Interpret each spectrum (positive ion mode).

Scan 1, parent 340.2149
57.071	999	C4H9+
295.192	426	C17H27O4+ (loss of CH3NO)
267.197	344	C16H27O3+ (loss of C2H3NO2)
161.097	186	C11H13O+
133.103	164	C10H13+
277.181	151	C17H25O3+ (loss of CH5NO2)
211.135	128	C12H19O3+
147.118	127	C11H15+
149.098	120	C10H13O+
249.187	119	C16H25O2+ (loss of C2H5NO3)
95.086	118	C7H11+
121.102	118	C9H13+
151.113	100	C10H15O+
119.086	97	C9H11+
The ion is C18H30NO5+. This scan alone may not settle the call. (p = 0.97). Retention time: 6.5 min.

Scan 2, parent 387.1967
175.017	999
331.133	921	C17H19N2O5+ (loss of C4H8)
387.195	304	C21H27N2O5+ precursor
57.071	252	C4H9+
105.071	244	C8H9+
83.050	241	C5H7O+
71.050	214	C4H7O+
55.055	107	C4H7+
231.080	92	C12H11N2O3+
275.070	74	C13H11N2O5+
101.060	65	C5H9O2+
147.118	62	C11H15+
129.071	47	C10H9+
95.050	34
Tentative composition C21H27N2O5+. This scan alone may not settle the call. (p = 0.74). Retention time: 6.7 min.

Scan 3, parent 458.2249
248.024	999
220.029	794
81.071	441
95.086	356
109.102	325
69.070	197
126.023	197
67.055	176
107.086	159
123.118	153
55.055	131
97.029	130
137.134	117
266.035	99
Low-mass fragments fit 69.070 C5H9+, 55.055 C4H7+. Candidate ion formulas, none certain: C22H36NO7S+, score 0.15. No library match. Retention time: 6.6 min.

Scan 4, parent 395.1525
107.050	999	C7H7O+
301.109	536	C17H17O5+ (loss of C6H6O)
195.067	349	C10H11O4+
177.056	249	C10H9O3+
289.110	218	C16H17O5+
153.056	190	C8H9O3+
377.266	186
183.067	109	C9H11O4+
378.268	68
57.071	52	C4H9+
149.061	46	C9H9O2+
79.055	42	C6H7+
207.067	41	C11H11O4+
147.045	30
Tentative composition C23H23O6+. This scan alone may not settle the call. (p = 0.76). Retention time: 6.6 min.

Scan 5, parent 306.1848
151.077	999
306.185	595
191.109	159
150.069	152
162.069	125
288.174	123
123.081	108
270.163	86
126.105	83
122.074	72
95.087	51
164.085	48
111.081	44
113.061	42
Precursor loses H2O to 288.174. Candidate ion formulas, none certain: C16H24N3O3+, score 0.18. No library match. Retention time: 6.4 min.

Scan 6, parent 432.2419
105.071	999	C8H9+
121.066	256	C8H9O+
387.184	114	C22H27O6+ (loss of C2H7N)
93.071	100	C7H9+
69.034	82	C4H5O+
147.067	45	C6H11O4+
267.124	41	C14H19O5+
119.087	41	C9H11+
79.055	37
91.055	36
129.055	34
85.029	33
119.051	32
81.071	31
Tentative composition C24H34NO6+. (p = 0.85). Retention time: 6.4 min.

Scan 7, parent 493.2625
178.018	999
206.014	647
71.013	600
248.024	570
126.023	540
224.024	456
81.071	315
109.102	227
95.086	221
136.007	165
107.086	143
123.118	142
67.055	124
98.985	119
Low-mass fragments fit 71.013 C3H3O2+. No formula scored well. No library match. Retention time: 6.7 min.

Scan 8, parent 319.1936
165.092	999	C10H13O2+
301.182	337	C19H25O3+ (loss of H2O)
203.109	320	C13H15O2+
283.171	192	C19H23O2+ (loss of 2 H2O)
319.193	146	C19H27O4+ precursor
149.097	141	C10H13O+
137.097	120	C9H13O+
189.092	116	C12H13O2+
177.092	97	C11H13O2+
93.071	80	C7H9+
55.055	65	C4H7+
107.086	60	C8H11+
125.097	55	C8H13O+
109.102	52	C8H13+
Ion C19H27O4+, likely [M+H]+ of C19H26O4; structure open. (p = 0.86). Retention time: 6.2 min.
Structure candidates for C19H26O4 [M+H]+, most likely first: 12% Cc1c(C)c2c(c(C)c1O)C=CC(C)(CCCC(C)C(=O)O)O2 (in silico) | 88% other

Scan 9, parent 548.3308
415.324	999
397.313	890	C20H46O5P+
145.102	280	C11H13+
95.086	264	C7H11+
107.087	246	C8H11+
81.071	238	C6H9+
109.102	237	C8H13+
93.071	207	C7H9+
119.087	204	C9H11+
133.102	202	C10H13+
105.071	201	C8H9+
159.118	198	C12H15+
55.055	162	C4H7+
69.071	153	C5H9+
Tentative composition C27H51NO8P+. (p = 0.69). Retention time: 6.5 min.

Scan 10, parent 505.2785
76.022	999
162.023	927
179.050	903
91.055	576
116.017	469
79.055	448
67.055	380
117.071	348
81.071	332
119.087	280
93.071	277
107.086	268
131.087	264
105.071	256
No formula scored well. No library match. Retention time: 6.5 min.

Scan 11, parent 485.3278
391.120	999
195.030	831	C9H7O5+
177.020	776	C9H5O4+
165.020	690	C8H5O4+
107.050	656	C7H7O+
379.120	597
297.078	479
285.078	322
109.029	318	C6H5O2+
467.321	281	C30H43O4+ (loss of H2O)
121.066	231	C8H9O+
271.063	227
81.071	172	C6H9+
183.030	152	C8H7O5+
Tentative composition C30H45O5+. This ion alone may not settle the call. (p = 0.76). Retention time: 6.7 min.

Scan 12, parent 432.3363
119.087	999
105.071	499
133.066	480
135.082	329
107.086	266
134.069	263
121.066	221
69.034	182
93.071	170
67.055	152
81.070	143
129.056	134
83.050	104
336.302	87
Candidate ion formulas, none certain: C23H46NO6+, score 0.24. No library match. Retention time: 6.5 min.

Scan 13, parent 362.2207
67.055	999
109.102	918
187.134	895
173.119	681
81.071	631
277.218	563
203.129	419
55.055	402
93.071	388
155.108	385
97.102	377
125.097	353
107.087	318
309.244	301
Low-mass fragments fit 97.102 C7H13+, 55.055 C4H7+. Candidate ion formulas, none certain: C17H32NO7+, score 0.30. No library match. Retention time: 6.4 min.

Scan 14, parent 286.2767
268.265	999	C17H34NO+ (loss of H2O)
56.050	152	C3H6N+
81.070	110	C6H9+
69.071	109	C5H9+
238.255	108	C16H32N+ (loss of CH4O2)
67.055	103	C5H7+
55.055	97	C4H7+
250.254	88	C17H32N+ (loss of 2 H2O)
95.086	87	C7H11+
57.071	74	C4H9+
79.055	58	C6H7+
83.086	49	C6H11+
82.066	44	C5H8N+
60.045	38
Ion C17H36NO2+, likely [M+H]+ of C17H35NO2; structure open. This scan alone may not settle the call. (p = 0.89). Retention time: 6.5 min.

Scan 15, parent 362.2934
187.135	999	C10H19O3+
109.102	991	C8H13+
67.055	957	C5H7+
173.119	835	C9H17O3+
277.219	631	C18H29O2+ (loss of CH11NO3)
81.071	562	C6H9+
203.129	555	C10H19O4+
55.055	477	C4H7+
125.097	391	C8H13O+
155.108	383	C9H15O2+
83.086	380	C6H11+
93.071	348	C7H9+
97.102	308	C7H13+
107.087	298	C8H11+
A weak lead: FA 18:1;O3 methyl ester, C19H36O5, [M+NH4]+. (p = 0.65). Retention time: 6.5 min.

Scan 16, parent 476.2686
133.066	999	C9H9O+
297.136	400	C15H21O6+
81.071	124	C6H9+
67.055	123	C5H7+
95.086	115	C7H11+
107.086	83	C8H11+
105.071	72	C8H9+
69.070	60	C5H9+
279.126	60	C15H19O5+
109.102	53	C8H13+
151.077	48	C9H11O2+
69.034	48	C4H5O+
81.034	45	C5H5O+
129.056	44	C6H9O3+
Tentative composition C26H38NO7+. This scan alone may not settle the call. (p = 0.76). Retention time: 6.5 min.

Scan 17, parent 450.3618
397.313	999	C27H41O2+ (loss of 2 H2O + NH3)
415.323	593	C27H43O3+ (loss of H2O + NH3)
159.118	210	C12H15+
145.102	164	C11H13+
119.086	155	C9H11+
109.102	150	C8H13+
105.071	147	C8H9+
95.086	143	C7H11+
107.086	135	C8H11+
81.070	134	C6H9+
55.055	125	C4H7+
79.055	112	C6H7+
133.102	110	C10H13+
213.165	96	C16H21+
Ion C27H48NO4+, likely [M+NH4]+ of C27H44O4; structure open. This scan alone may not settle the call. (p = 0.86). Retention time: 6.6 min.
Structure candidates for C27H44O4 [M+NH4]+, most likely first: 16% Calcitetrol, C=C1C(=CC=C2CCCC3(C)C2CCC3C(C)CCC(O)C(C)(C)O)CC(O)CC1O | 5% C=C1CCC(O)CC1=CC=C1CCCC2(C)C1CCC2C(C)CCC(O)C(C)(O)CO | 4% 1-alpha-25,26-dihydroxy-vitamin D3, C=C1C(=CC=C2CCCC3(C)C2CCC3C(C)CCCC(C)(O)CO)CC(O)CC1O | 75% other

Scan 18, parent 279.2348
149.025	999
81.071	804	C6H9+
219.059	804
67.055	769	C5H7+
95.086	718	C7H11+
201.048	592
279.234	293	C18H31O2+ precursor
109.102	287	C8H13+
106.066	176
123.118	144	C9H15+
93.071	122	C7H9+
79.055	117	C6H7+
137.134	110	C10H17+
121.102	96	C9H13+
The ion is C18H31O2+. This scan alone may not settle the call. (p = 0.93). Retention time: 6.4 min.

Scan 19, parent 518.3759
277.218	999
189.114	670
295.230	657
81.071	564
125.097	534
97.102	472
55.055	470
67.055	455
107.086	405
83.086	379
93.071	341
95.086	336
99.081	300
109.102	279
Low-mass fragments fit 97.102 C7H13+, 83.086 C6H11+, 55.055 C4H7+. Candidate ion formulas, none certain: C27H52NO8+, score 0.13. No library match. Retention time: 6.5 min.

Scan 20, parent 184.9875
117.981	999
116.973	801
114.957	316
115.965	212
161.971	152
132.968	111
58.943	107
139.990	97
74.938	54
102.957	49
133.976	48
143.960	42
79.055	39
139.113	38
Reads as inorganic or metal-containing ion. (p = 0.80). Retention time: 6.6 min.

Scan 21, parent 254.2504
254.250	999	C16H32NO+ precursor
55.055	146	C4H7+
56.050	116	C3H6N+
69.070	113	C5H9+
83.086	99	C6H11+
95.086	96	C7H11+
67.055	86	C5H7+
57.071	82	C4H9+
224.239	78	C15H30N+ (loss of CH2O)
134.105	49
127.885	46
Ion C16H32NO+, likely [M+H]+ of C16H31NO; structure open. This scan alone may not settle the call. (p = 0.71). Retention time: 6.3 min.

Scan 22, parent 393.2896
376.262	999	C21H34N3O3+ (loss of NH3)
179.035	308
299.094	210
57.071	206	C4H9+
287.094	137
302.189	83
197.046	69
167.035	60
209.130	54	C11H17N2O2+
107.050	53	C7H7O+
149.025	48	C8H5O3+
147.045	44	C9H7O2+
293.189	44	C16H25N2O3+
275.178	39
[M+NH4]+ of C21H33N3O3; best candidate, uncertain: CC(C)(C)C(=O)Nc1cc(NC(=O)C(C)(C)C)cc(NC(=O)C(C)(C)C)c1. This scan alone may not settle the call. (p = 0.56). Retention time: 6.6 min.
Structure candidates for C21H33N3O3 [M+NH4]+, most likely first: 56% CC(C)(C)C(=O)Nc1cc(NC(=O)C(C)(C)C)cc(NC(=O)C(C)(C)C)c1 | 44% other

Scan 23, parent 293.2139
275.203	999	C18H27O2+ (loss of H2O)
93.071	689	C7H9+
293.213	617	C18H29O3+ precursor
79.055	493	C6H7+
91.055	445	C7H7+
67.055	441	C5H7+
105.071	434	C8H9+
81.071	428	C6H9+
95.086	401	C7H11+
107.086	400	C8H11+
119.087	344	C9H11+
95.050	338	C6H7O+
151.113	301	C10H15O+
69.071	261	C5H9+
The ion is C18H29O3+. This scan alone may not settle the call. (p = 0.98). Retention time: 6.5 min.

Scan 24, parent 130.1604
130.160	999	C8H20N+ precursor
88.113	452	C5H14N+ (loss of C3H6)
87.005	293
57.071	83	C4H9+ (loss of C4H11N)
74.097	77	C4H12N+ (loss of C4H8)
78.000	67
74.024	66
113.965	64
84.082	35
96.010	27
86.097	23	C5H12N+ (loss of C3H8)
74.999	19
103.974	16
88.990	14
The ion is C8H20N+. This scan alone may not settle the call. (p = 0.97). Retention time: 6.4 min.

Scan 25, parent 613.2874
462.271	999
126.023	742	C2H8NO3S+
480.281	565
498.293	433	C23H48NO6S2+
337.255	306
209.134	238
319.245	206
516.303	189	C26H46NO7S+ (loss of H3NO3S)
208.065	185	C7H14NO4S+
227.146	162
107.086	144	C8H11+
199.150	143	C15H19+
213.165	135	C16H21+
81.071	129	C6H9+
Tentatively 3-Sulfocholyltaurine, CC(CCC(=O)NCCS(=O)(=O)O)C1CCC2C3C(O)CC4CC(OS(=O)(=O)O)CCC4(C)C3CC(O)C12C or a related isomer (C26H45NO10S2, [M+NH4]+). Class: Steroids and steroid derivatives. (p = 0.52). Retention time: 6.7 min.
Structure candidates for C26H45NO10S2 [M+NH4]+, most likely first: 26% 3-Sulfocholyltaurine, CC(CCC(=O)NCCS(=O)(=O)O)C1CCC2C3C(O)CC4CC(OS(=O)(=O)O)CCC4(C)C3CC(O)C12C | 16% CC(CCC(=O)NCCS(=O)(=O)O)C1CCC2C3C(OS(=O)(=O)O)CC4CC(O)CCC4(C)C3CC(O)C12C | 58% other

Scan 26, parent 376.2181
251.203	999	C16H27O2+
126.023	416	C2H8NO3S+
81.071	409	C6H9+
67.055	364	C5H7+
95.087	332	C7H11+
109.102	291	C8H13+
376.217	242	C18H34NO5S+ precursor
107.086	191	C8H11+
55.055	164	C4H7+
83.086	162	C6H11+
93.071	145	C7H9+
121.102	127	C9H13+
79.055	123	C6H7+
69.071	96	C5H9+
A weak lead: FA 16:2;O amide of taurine, C18H33NO5S, [M+H]+. (p = 0.61). Retention time: 6.7 min.

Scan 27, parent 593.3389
180.103	999	C10H14NO2+
303.173	559	C17H23N2O3+
124.077	211	C7H10NO+
344.173	77
468.252	67
138.092	61	C8H12NO+
343.167	53
164.072	50	C9H10NO2+
136.077	42	C8H10NO+
120.082	33
96.082	19
55.055	16
81.071	16
121.090	15
Likely Urobilinogen, CCC1=C(C)C(Cc2[nH]c(Cc3[nH]c(CC4NC(=O)C(C)=C4CC)c(C)c3CCC(=O)O)c(CCC(=O)O)c2C)NC1=O (C33H44N4O6, [M+H]+). Class: Tetrapyrroles and derivatives. (p = 0.71). Retention time: 6.2 min.
Structure candidates for C33H44N4O6 [M+H]+, most likely first: 71% Urobilinogen, CCC1=C(C)C(Cc2[nH]c(Cc3[nH]c(CC4NC(=O)C(C)=C4CC)c(C)c3CCC(=O)O)c(CCC(=O)O)c2C)NC1=O | 6% CCC1=C(C)C(Cc2[nH]c(Cc3[nH]c(CC4NC(=O)C(CC)=C4C)c(C)c3CCC(=O)O)c(CCC(=O)O)c2C)NC1=O | 23% other

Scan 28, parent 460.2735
119.087	999	C9H11+
135.082	202	C9H11O+
107.086	128	C8H11+
415.214	73	C24H31O6+ (loss of C2H7N)
69.034	42	C4H5O+
281.140	35
91.055	32
83.050	22
133.066	18
129.056	18
85.029	16
147.066	14
111.045	13
57.034	11
Tentative composition C26H38NO6+. This scan alone may not settle the call. (p = 0.69). Retention time: 6.7 min.

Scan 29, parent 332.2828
173.119	999	C9H17O3+
109.102	558	C8H13+
67.055	553	C5H7+
81.071	397	C6H9+
95.086	344	C7H11+
155.108	339	C9H15O2+
69.070	296	C5H9+
179.144	285	C12H19O+
161.133	252	C12H17+
121.102	225	C9H13+
203.130	210	C10H19O4+
93.071	180	C7H9+
251.203	161	C16H27O2+ (loss of C2H11NO2)
55.055	158	C4H7+
Ion C18H38NO4+, likely [M+NH4]+ of C18H34O4; structure open. Class: Fatty Acyls. (p = 0.83). Retention time: 6.4 min.

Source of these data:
Sample origin: Mus musculus
MS platform: Q Exactive
Title: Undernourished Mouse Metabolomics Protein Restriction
